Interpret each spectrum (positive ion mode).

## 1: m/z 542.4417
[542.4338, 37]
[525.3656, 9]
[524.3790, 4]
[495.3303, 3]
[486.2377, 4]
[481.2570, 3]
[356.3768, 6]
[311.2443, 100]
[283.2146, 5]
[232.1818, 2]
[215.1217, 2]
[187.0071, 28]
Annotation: Formula candidates: C31H60NO6+ 0.18. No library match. Eluted at 1374 s.

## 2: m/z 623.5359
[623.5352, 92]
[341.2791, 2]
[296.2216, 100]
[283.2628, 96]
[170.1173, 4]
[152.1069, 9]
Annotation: Formula candidates: C37H71N2O5+ 0.90. Under C37H71N2O5+: fragment formulas: 296.2216 C17H30NO3+, 283.2628 C18H35O2+, 152.1069 C9H14NO+. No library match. Eluted at 1445 s.

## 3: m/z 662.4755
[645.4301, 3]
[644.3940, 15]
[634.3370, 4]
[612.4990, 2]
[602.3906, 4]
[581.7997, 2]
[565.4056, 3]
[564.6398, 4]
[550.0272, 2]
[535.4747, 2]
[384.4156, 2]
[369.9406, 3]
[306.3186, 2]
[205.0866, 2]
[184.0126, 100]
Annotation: Tentative composition C35H69NO8P+. Class: Glycerophospholipids. Confidence 0.55. Eluted at 1448 s.

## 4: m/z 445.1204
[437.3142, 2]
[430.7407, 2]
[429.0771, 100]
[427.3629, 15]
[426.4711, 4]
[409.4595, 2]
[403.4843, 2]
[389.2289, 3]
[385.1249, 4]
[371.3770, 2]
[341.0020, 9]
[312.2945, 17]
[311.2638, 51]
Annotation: Likely siloxane background ion. This scan alone may not settle the call. Confidence 0.93. Eluted at 1535 s.

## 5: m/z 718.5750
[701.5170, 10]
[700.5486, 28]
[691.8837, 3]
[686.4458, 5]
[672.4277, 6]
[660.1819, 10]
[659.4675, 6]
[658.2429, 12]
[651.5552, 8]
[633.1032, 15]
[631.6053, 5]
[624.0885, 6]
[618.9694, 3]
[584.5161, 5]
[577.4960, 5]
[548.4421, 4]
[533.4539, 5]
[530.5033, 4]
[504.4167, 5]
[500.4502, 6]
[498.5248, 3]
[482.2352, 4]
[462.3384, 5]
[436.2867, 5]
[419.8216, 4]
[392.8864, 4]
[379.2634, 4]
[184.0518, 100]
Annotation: Likely the lipid PC O-32:1 (C40H80NO7P, [M+H]+). Confidence 0.74. Eluted at 1543 s.
Peak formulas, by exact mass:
584.5161 C35H71NO3P+
577.4960 C33H70O5P+
504.4167 C28H59NO4P+
379.2634 C26H35O2+

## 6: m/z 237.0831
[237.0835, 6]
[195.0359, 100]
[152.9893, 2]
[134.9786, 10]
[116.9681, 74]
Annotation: Likely calcium adduct ion: CaC8H21O3S+. Confidence 0.93. Eluted at 1572 s.

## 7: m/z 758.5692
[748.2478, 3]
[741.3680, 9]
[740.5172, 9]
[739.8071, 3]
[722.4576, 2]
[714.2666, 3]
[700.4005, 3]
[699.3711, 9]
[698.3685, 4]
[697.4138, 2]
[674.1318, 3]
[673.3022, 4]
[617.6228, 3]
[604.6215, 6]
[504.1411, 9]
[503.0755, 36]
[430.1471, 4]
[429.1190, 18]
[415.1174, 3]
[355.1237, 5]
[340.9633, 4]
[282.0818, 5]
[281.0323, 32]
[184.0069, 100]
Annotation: Tentative composition C42H81NO8P+. Confidence 0.88. Eluted at 1626 s.

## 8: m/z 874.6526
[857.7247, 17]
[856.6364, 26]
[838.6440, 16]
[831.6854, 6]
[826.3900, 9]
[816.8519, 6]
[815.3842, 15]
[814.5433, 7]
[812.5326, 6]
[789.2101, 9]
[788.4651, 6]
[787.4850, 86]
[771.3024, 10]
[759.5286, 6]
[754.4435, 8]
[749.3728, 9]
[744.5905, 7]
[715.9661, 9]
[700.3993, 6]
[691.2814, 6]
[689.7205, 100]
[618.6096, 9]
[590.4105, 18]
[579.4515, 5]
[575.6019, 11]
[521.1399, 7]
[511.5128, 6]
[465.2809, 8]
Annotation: Tentative composition C48H93NO10P+. This scan alone may not settle the call. Eluted at 1627 s.

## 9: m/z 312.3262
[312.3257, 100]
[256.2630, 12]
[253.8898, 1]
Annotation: Tentative composition C20H42NO+. This scan alone may not settle the call. Confidence 0.83. Eluted at 1704 s.
Chance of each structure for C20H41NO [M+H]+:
N-tert-butylhexadecanamide, CCCCCCCCCCCCCCCC(=O)NC(C)(C)C, p=0.08
Palmitamide, N-isobutyl-, CCCCCCCCCCCCCCCC(=O)NCC(C)C, p=0.03
something else, p=0.89
Peak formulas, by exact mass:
312.3257 C20H42NO+ precursor
256.2630 C16H34NO+ (C4H8 lost)

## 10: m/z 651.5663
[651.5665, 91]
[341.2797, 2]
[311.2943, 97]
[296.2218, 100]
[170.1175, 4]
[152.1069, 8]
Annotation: Formula candidates: C39H75N2O5+ 0.72. Under C39H75N2O5+: fragment formulas: 311.2943 C20H39O2+, 296.2218 C17H30NO3+, 152.1069 C9H14NO+. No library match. Eluted at 1724 s.

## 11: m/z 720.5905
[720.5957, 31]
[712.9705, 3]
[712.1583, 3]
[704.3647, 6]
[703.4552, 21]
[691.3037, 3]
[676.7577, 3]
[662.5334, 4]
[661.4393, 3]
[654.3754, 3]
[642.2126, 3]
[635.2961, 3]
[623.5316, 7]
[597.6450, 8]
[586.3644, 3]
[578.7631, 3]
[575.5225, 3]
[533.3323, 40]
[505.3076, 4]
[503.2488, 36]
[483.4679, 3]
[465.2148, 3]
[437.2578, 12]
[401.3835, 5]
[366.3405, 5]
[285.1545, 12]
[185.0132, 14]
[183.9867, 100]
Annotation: Tentative composition C40H83NO7P+. Eluted at 1798 s.

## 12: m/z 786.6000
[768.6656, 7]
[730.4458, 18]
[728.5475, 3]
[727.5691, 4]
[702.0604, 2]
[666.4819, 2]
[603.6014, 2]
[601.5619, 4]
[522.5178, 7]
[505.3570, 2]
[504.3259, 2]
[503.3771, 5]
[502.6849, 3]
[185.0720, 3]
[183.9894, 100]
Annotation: Tentative composition C44H85NO8P+. Eluted at 1845 s.

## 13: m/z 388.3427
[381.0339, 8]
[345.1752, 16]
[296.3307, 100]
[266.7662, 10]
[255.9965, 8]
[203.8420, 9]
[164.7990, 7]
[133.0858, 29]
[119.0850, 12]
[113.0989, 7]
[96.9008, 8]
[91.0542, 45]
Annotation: Tentative composition C22H46NO4+. Another ion of the same compound would help confirm this. Confidence 0.62. Eluted at 1855 s.
Peak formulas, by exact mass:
296.3307 C20H42N+ (C2H4O4 lost)
119.0850 C9H11+
91.0542 C7H7+

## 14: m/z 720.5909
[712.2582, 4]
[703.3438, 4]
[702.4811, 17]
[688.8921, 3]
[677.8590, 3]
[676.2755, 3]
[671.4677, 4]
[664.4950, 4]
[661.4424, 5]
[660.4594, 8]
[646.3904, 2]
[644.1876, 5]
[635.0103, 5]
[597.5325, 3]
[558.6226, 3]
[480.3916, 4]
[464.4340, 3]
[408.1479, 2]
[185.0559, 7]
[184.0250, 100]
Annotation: Tentative composition C40H83NO7P+. This scan alone may not settle the call. Eluted at 1882 s.

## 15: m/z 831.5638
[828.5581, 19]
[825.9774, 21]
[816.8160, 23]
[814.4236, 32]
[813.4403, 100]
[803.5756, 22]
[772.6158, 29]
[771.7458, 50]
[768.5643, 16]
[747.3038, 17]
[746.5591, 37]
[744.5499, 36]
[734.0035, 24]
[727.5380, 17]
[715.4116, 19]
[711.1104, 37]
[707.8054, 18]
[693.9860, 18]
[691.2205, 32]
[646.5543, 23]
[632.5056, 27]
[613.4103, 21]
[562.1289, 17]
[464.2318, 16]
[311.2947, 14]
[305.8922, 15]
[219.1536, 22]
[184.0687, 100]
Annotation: Tentative composition C47H80N2O8P+. Eluted at 1899 s.

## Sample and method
Organism or sample type: Homo sapiens
MS platform: LTQ Orbitrap Velos
Study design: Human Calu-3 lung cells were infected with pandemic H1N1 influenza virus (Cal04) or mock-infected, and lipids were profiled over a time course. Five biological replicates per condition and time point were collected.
This injection: method: lipidomics LC-MS/MS, positive mode, C18 column, LTQ Orbitrap Velos; strain: Calu-3; treatment: mock infection; extract: MPLEx chloroform/methanol, organic phase (lipids); material: cultured lung cells, lipid extract; time: 0 h
Dataset: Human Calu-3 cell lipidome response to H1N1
